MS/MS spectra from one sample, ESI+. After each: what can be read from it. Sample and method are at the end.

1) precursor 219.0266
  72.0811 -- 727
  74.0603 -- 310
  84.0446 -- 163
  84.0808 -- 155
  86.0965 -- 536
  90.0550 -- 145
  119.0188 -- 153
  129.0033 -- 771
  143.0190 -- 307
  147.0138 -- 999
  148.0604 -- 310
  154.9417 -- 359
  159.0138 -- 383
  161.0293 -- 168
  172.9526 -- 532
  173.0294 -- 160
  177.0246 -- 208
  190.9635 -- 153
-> Fragments with one fitting formula: 90.0550 C3H8NO2+, 84.0446 C4H6NO+, 74.0603 C3H8NO+. Often a marker: 84.0446 (glutamate or glutamine fragment); isomers are possible. It comes off at 0.3 min.

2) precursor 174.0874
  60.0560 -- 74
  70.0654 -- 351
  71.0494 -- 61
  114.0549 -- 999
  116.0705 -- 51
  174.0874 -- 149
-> Likely 2-oxoarginine, N=C(N)NCCCC(=O)C(=O)O (C6H11N3O3, [M+H]+). Class: Carboxylic acids and derivatives. Estimated probability 0.70. It comes off at 0.3 min.
Structure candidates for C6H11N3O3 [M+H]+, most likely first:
2-oxoarginine, N=C(N)NCCCC(=O)C(=O)O (0.70)
something else (0.30)
Peak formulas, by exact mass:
m/z 174.0874 C6H12N3O3+ (precursor)
m/z 116.0705 C5H10NO2+ (CH2N2O lost)
m/z 114.0549 C5H8NO2+ (CH4N2O lost)
m/z 71.0494 C4H7O+
m/z 70.0654 C4H8N+

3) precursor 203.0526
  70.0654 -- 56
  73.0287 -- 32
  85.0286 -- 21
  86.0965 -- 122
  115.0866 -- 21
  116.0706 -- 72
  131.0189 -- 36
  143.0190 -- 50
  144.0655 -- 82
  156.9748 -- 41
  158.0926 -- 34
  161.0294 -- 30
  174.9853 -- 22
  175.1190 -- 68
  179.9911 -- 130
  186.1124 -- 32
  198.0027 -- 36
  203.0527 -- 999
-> Fragments with one fitting formula: 73.0287 C3H5O2+. It comes off at 0.3 min.

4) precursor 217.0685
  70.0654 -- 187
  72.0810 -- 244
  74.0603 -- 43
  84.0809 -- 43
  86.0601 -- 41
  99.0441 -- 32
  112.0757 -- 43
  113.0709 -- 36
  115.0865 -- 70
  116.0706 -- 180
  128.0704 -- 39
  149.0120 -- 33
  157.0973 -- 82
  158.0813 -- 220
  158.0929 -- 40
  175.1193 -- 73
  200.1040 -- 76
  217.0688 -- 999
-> Fragments with one fitting formula: 113.0709 C5H9N2O+, 86.0601 C4H8NO+, 74.0603 C3H8NO+, 70.0654 C4H8N+. Often a marker: 70.0654 (proline immonium); isomers are possible. It comes off at 0.3 min.

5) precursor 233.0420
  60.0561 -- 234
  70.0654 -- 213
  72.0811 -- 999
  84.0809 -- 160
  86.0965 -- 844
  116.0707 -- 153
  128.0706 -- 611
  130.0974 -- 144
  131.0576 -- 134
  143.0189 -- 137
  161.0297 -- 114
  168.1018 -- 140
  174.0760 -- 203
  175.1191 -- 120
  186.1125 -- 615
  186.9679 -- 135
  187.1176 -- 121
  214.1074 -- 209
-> Fragments with one fitting formula: 116.0707 C5H10NO2+, 84.0809 C5H10N+, 72.0811 C4H10N+, 70.0654 C4H8N+. Often a marker: 84.0809 (lysine or pipecolate immonium), 70.0654 (proline immonium); isomers are possible. It comes off at 0.3 min.

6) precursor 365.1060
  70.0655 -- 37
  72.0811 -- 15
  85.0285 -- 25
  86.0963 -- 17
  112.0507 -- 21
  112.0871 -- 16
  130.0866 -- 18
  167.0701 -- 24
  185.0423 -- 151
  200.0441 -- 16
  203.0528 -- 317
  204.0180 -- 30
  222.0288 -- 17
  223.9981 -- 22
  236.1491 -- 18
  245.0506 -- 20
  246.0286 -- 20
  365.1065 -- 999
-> Mass differences fit C6H10O5 to 203.0528, C6H12O6 to 185.0423. Fragments with one fitting formula: 130.0866 C6H12NO2+, 86.0963 C5H12N+, 85.0285 C4H5O2+, 70.0655 C4H8N+. It comes off at 0.3 min.

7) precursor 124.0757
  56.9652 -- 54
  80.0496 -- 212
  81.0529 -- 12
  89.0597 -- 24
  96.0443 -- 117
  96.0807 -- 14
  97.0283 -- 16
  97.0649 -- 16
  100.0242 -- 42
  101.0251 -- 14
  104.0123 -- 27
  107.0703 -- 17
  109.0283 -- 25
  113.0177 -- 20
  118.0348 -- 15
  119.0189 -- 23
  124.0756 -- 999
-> Best ion formula, uncertain: C7H10NO+. A better scan would help confirm this. Estimated probability 0.84. It comes off at 0.3 min.
Structure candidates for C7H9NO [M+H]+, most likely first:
1-Ethyl-1H-pyrrole-2-carbaldehyde, CCn1cccc1C=O (0.18)
2,6-dimethyl-1H-pyridin-4-one, Cc1cc(=O)cc(C)[nH]1 (0.03)
something else (0.79)
Peak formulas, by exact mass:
m/z 124.0756 C7H10NO+ (precursor)
m/z 97.0649 C6H9O+ (HCN lost)
m/z 96.0807 C6H10N+ (CO lost)
m/z 96.0443 C5H6NO+ (C2H4 lost)
m/z 80.0496 C5H6N+ (C2H4O lost)

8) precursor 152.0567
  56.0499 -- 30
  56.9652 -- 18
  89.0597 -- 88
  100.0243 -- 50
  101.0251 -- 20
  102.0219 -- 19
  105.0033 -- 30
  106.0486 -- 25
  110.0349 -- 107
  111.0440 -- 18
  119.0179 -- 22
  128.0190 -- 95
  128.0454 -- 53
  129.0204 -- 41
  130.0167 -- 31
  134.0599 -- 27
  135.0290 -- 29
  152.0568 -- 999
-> The ion is C5H6N5O+. It comes off at 0.3 min.

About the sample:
Source given for the study: environmental samples
Acquired on: Q Exactive
Preparation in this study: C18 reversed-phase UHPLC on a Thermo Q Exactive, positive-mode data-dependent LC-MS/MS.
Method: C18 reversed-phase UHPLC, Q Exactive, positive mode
Study: EMP 500 Metabolomics
